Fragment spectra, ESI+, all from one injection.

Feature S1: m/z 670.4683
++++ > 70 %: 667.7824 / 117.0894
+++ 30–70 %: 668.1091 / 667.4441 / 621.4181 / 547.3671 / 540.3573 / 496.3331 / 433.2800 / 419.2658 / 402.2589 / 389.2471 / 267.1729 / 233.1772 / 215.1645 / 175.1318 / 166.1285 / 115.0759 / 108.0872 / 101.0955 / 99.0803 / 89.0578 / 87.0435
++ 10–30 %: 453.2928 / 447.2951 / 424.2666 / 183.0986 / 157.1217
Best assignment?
Small ions: 115.0759 C6H11O2+, 99.0803 C6H11O+, 87.0435 C4H7O2+. It comes off at 9.2 min.

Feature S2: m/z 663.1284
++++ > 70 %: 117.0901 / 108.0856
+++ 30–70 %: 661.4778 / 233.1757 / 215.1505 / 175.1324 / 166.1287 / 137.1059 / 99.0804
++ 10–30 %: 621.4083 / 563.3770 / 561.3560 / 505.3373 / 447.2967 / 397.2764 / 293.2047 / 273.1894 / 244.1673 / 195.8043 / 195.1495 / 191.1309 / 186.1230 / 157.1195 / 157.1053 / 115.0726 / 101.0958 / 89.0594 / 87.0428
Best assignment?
Small ions: 101.0958 C6H13O+, 99.0804 C6H11O+, 89.0594 C4H9O2+. Commonly read as 89.0594 (polyethylene glycol unit), though other structures fit. It comes off at 9.2 min.

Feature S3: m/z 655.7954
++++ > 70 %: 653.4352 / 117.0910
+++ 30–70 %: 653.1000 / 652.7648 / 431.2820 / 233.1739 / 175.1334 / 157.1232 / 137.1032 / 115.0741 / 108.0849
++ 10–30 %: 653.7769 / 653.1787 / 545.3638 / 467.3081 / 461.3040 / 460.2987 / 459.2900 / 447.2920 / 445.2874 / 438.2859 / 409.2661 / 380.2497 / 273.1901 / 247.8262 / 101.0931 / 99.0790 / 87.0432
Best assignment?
Small ions: 117.0910 C6H13O2+, 87.0432 C4H7O2+. It comes off at 9.2 min.

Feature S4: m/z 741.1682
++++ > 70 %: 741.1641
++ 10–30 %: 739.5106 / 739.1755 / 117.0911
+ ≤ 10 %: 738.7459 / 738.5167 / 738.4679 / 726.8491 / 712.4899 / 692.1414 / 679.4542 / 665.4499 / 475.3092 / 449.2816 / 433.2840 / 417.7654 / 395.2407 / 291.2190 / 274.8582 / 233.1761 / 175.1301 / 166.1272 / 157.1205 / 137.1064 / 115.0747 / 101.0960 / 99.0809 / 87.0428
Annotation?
Small ions: 137.1064 C8H13N2+, 117.0911 C6H13O2+, 101.0960 C6H13O+, 99.0809 C6H11O+. It comes off at 9.2 min.

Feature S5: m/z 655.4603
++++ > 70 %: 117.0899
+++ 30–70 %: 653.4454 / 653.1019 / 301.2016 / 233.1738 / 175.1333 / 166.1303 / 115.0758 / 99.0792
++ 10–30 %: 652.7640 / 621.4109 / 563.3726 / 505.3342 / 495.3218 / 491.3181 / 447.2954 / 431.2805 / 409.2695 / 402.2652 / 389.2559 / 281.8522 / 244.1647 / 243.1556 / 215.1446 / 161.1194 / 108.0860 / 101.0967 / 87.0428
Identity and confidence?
Small ions: 115.0758 C6H11O2+. It comes off at 9.2 min.

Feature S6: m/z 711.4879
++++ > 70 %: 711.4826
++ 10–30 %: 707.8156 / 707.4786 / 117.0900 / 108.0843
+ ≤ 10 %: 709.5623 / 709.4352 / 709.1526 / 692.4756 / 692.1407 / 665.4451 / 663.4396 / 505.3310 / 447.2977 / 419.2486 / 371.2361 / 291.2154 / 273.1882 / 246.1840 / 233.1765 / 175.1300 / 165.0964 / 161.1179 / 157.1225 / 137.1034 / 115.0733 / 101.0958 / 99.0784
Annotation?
Mass differences fit C2H6O to 665.4451. Small ions: 157.1225 C9H17O2+, 101.0958 C6H13O+. It comes off at 9.3 min.

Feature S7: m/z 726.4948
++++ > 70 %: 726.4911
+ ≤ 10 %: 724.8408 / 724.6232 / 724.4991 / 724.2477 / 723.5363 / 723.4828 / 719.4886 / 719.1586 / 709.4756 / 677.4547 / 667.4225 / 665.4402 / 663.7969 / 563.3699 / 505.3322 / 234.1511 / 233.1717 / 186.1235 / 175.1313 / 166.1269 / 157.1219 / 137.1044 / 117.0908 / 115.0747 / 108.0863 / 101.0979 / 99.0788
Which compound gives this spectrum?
Mass differences fit C3H9N to 667.4225. Small ions: 157.1219 C9H17O2+, 117.0908 C6H13O2+. It comes off at 9.3 min.

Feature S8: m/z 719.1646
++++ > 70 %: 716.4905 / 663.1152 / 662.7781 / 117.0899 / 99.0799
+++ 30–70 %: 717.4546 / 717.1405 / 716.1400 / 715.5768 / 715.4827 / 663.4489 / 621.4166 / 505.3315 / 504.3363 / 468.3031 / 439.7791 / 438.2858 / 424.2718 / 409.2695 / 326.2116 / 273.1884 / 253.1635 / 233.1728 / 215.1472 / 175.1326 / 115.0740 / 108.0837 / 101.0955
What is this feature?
Tentative composition C36H31O16+. This scan alone may not settle the call. Much of the strong signal is not assigned to this ion. It comes off at 9.3 min.
